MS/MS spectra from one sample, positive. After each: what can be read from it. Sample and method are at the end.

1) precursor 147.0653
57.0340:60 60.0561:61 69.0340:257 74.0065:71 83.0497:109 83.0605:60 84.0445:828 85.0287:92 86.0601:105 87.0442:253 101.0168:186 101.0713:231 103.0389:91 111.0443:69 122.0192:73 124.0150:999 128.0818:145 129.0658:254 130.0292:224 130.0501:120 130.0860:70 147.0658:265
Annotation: Mass differences fit C2H4O2 to 87.0442, CH2O2 + H2O to 83.0497. Fragment formulas: 87.0442 C4H7O2+, 83.0497 C5H7O+, 69.0340 C4H5O+. C6H11O4+; most likely C6H10O4 as [M+H]+. No structure assigned. Much of the strong signal is not assigned to this ion. Elutes at 0.3 min.

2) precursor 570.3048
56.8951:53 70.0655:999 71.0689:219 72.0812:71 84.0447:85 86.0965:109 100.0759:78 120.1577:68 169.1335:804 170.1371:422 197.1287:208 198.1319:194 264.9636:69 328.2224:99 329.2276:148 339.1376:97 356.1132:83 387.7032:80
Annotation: C26H42N5O9+; most likely C26H41N5O9 as [M+H]+. No structure assigned. Likely class: Polypeptides. The selected precursor is its M+2 isotope peak. Elutes at 3.1 min.

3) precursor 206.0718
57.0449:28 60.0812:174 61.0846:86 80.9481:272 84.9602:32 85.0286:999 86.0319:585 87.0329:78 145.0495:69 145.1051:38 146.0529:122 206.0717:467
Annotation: The ion is C6H14NaO6+. The selected precursor is its M+1 isotope peak. Elutes at 0.4 min.

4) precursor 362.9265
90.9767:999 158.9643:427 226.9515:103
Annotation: Reads as salt cluster ion (C5H5O10Na6+). Elutes at 0.3 min.

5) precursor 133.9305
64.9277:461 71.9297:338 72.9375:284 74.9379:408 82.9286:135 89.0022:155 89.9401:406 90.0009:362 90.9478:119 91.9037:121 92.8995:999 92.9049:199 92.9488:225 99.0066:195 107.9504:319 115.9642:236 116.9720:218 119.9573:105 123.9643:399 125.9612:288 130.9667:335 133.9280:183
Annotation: Reads as inorganic or metal-containing ion. Elutes at 12.0 min.

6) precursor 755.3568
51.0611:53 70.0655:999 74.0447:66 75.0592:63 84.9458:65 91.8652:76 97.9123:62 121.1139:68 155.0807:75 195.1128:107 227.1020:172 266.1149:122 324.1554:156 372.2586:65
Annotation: Ion formula probably C32H51N8O13+. A better scan would help confirm this. Elutes at 2.4 min.

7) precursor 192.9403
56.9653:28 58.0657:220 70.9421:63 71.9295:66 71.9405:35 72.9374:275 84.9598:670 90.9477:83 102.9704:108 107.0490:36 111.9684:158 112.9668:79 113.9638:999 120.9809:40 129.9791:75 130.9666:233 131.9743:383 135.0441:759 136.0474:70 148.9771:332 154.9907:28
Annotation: Reads as inorganic or metal-containing ion. Elutes at 12.1 min.

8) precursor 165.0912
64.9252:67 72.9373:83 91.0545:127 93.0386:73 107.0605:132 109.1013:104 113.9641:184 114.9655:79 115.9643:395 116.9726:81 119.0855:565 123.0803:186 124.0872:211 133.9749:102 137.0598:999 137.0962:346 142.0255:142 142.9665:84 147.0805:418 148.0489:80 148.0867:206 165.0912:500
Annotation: Mass differences fit H2O to 147.0805, CO to 137.0962, C2H4 to 137.0598, CH2O2 to 119.0855. Main product ions: 137.0598 C8H9O2+, 119.0855 C9H11+. C10H13O2+; most likely C10H12O2 as [M+H]+. No structure assigned. Elutes at 6.1 min.
Structure candidates for C10H12O2 [M+H]+, most likely first: Thymoquinone, CC1=CC(=O)C(C(C)C)=CC1=O, p=25% | 3-methyl-6-propan-2-ylcyclohexa-3,5-diene-1,2-dione, CC1=CC=C(C(C)C)C(=O)C1=O, p=9% | 2-methyl-6-propan-2-ylcyclohexa-2,5-diene-1,4-dione, CC1=CC(=O)C=C(C(C)C)C1=O, p=7% | 2-ethylidene-4-propan-2-ylcyclopent-4-ene-1,3-dione, CC=C1C(=O)C=C(C(C)C)C1=O, p=5% | 2,6-dimethyl-2,3-dihydro-1-benzofuran-4-ol, Cc1cc(O)c2c(c1)OC(C)C2, p=4% | none of these, p=50%

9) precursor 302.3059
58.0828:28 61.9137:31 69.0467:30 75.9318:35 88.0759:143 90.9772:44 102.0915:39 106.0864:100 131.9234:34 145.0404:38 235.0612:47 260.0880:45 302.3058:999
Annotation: The ion is C18H40NO2+. Elutes at 11.9 min.

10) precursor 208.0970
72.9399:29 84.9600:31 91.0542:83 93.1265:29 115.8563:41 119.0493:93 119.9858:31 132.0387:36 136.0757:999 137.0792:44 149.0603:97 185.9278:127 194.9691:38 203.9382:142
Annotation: Ion formula probably C11H14NO3+. This spectrum alone may not be enough to confirm it. Elutes at 1.5 min.

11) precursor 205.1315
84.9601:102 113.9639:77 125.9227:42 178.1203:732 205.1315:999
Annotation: Mass differences fit HCN to 178.1203. Ion formula probably C10H18N2NaO+. Elutes at 3.3 min.

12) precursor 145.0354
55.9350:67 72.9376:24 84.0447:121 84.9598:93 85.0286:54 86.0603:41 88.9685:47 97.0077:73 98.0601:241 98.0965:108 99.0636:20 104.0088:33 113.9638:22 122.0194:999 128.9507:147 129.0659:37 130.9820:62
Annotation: No confident formula. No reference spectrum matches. Elutes at 0.4 min.

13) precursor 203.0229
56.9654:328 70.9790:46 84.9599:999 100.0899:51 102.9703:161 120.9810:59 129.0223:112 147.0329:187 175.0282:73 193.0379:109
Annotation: Reads as calcium adduct ion (CaC6H11O5+). Elutes at 0.8 min.

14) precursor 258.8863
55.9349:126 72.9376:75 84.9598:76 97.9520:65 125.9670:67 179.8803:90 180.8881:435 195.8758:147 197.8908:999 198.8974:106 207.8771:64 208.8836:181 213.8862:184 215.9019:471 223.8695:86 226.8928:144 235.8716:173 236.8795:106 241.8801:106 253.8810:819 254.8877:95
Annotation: Reads as inorganic or metal-containing ion. Elutes at 12.2 min.

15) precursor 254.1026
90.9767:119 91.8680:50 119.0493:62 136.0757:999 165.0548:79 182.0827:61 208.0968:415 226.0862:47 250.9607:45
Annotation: Mass differences fit CH2O2 to 208.0968. Main product ions: 208.0968 C11H14NO3+, 165.0548 C9H9O3+, 136.0757 C8H10NO+, 119.0493 C8H7O+. [M+H]+ of C12H15NO5, probably N-Lactoyl-tyrosine (N-Lac-Tyr), CC(O)C(=O)NC(Cc1ccc(O)cc1)C(=O)O. Elutes at 1.5 min.
Structure candidates for C12H15NO5 [M+H]+, most likely first: N-Lactoyl-tyrosine (N-Lac-Tyr), CC(O)C(=O)NC(Cc1ccc(O)cc1)C(=O)O, p=88% | none of these, p=12%

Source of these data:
Sample origin: Pseudomonas psychrophila
Acquired on: Q Exactive
Preparation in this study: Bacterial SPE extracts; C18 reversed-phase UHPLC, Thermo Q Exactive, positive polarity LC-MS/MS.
Sample metadata: method: C18 RP, positive, Q Exactive
Project: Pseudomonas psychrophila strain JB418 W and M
